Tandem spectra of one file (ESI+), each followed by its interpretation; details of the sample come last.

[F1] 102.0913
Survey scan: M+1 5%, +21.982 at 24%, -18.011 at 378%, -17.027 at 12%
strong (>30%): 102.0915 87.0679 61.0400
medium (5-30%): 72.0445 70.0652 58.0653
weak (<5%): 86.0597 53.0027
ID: Composition C5H12NO+; not identified further. Elutes at 1919 s. Energy setting: 53.

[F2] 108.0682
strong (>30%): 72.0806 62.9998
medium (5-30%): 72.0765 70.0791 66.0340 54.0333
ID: Small ions: 66.0340 C4H4N+. Formula: undetermined. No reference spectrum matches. The spectrum may be mixed. Elutes at 1890 s. Energy setting: 53.

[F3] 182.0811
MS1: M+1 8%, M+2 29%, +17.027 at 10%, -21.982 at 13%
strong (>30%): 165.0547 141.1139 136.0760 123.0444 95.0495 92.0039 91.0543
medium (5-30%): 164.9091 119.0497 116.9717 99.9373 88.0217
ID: Likely Tyrosine, NC(Cc1ccc(O)cc1)C(=O)O or a close isomer (C9H11NO3, [M+H]+). Class: Carboxylic acids and derivatives. Elutes at 1572 s. Energy setting: 53.
Assigned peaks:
  165.0547 C9H9O3+ (loss of NH3)
  136.0760 C8H10NO+ (loss of CH2O2)
  123.0444 C7H7O2+ (loss of C2H5NO)
  119.0497 C8H7O+ (loss of CH5NO2)
  95.0495 C6H7O+ (loss of C3H5NO2)
  91.0543 C7H7+ (loss of C2H5NO3)
Candidates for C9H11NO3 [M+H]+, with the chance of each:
  Tyrosine, NC(Cc1ccc(O)cc1)C(=O)O 0.42
  not listed 0.58

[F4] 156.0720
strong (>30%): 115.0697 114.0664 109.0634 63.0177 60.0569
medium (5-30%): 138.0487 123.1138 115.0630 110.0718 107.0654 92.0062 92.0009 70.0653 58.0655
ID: Formula: undetermined. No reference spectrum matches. Elutes at 1549 s. Energy setting: 53.

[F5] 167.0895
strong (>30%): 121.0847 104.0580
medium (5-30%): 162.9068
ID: Composition C9H12NO2+; not identified further. The selected precursor is its M+1 isotope peak. Elutes at 1433 s. Energy setting: 53.

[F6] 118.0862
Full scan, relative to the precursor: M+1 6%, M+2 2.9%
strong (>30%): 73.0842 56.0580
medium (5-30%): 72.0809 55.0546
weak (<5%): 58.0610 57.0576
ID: Composition C5H12NO2+; not identified further. Some main peaks are unassigned, so the spectrum may be mixed. Elutes at 1539 s. Energy setting: 53.

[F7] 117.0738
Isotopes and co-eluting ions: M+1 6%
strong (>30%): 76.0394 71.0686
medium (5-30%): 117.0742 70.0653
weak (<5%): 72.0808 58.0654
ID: Tentatively Proline, O=C(O)C1CCCN1 (C5H9NO2, [M+H]+). The selected precursor is its M+1 isotope peak. Elutes at 1542 s. Energy setting: 53.

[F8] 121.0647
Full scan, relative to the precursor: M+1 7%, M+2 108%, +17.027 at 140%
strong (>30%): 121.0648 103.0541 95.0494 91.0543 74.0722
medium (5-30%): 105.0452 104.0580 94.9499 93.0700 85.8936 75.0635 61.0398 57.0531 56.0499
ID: Composition C8H9O+; not identified further. Another ion of the same compound would help confirm this. Elutes at 1542 s. Energy setting: 53.

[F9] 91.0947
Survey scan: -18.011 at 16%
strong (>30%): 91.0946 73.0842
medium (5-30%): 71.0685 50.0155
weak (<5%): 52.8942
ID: Composition C4H12NO+; not identified further. The selected precursor is its M+1 isotope peak. Elutes at 1723 s. Energy setting: 53.

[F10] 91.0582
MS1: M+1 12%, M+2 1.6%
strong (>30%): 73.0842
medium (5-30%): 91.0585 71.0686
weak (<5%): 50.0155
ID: Ion formula probably C3H8NO2+. The selected precursor is its M+1 isotope peak. Elutes at 1539 s. Energy setting: 53.

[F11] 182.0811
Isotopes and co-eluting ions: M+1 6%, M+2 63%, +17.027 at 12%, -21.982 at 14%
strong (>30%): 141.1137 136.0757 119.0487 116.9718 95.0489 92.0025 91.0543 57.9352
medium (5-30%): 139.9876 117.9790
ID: Composition C9H12NO3+; not identified further. Some main peaks are unassigned, so the spectrum may be mixed. Elutes at 1449 s. Energy setting: 53.

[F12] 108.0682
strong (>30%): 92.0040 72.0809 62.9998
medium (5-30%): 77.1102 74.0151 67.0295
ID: Small ions: 67.0295 C3H3N2+. Formula: undetermined. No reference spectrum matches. The spectrum may be mixed. Elutes at 1552 s. Energy setting: 53.

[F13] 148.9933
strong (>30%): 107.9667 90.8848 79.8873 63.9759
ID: Reads as inorganic or metal-containing ion. Elutes at 1481 s. Energy setting: 53.

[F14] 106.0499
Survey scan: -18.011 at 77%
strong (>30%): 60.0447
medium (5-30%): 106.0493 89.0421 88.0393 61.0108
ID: [M+H]+ of C3H7NO3, probably SERINE, NC(CO)C(=O)O. Elutes at 1571 s. Energy setting: 53.
Assigned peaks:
  106.0493 C3H8NO3+ precursor
  88.0393 C3H6NO2+ (loss of H2O)
  60.0447 C2H6NO+ (loss of CH2O2)
Candidates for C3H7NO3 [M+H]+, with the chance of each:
  SERINE, NC(CO)C(=O)O 0.79
  not listed 0.21

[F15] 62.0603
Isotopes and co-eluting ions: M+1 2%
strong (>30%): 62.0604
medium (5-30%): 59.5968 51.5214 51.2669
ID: Composition C2H8NO+; not identified further. May be an in-source fragment. Elutes at 1468 s. Energy setting: 53.

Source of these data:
Species: Mus musculus
Mass spectrometer: Thermo Q Exactive Orbitrap
Preparation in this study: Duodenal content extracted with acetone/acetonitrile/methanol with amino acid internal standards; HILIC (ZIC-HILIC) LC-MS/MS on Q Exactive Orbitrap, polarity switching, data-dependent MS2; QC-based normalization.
Material: duodenum intestinal content
Treatment: intracerebroventricular leptin
Dose: 3 µg per mouse
Time: 4 h after injection
Run details: treatment group: Leptin
Study: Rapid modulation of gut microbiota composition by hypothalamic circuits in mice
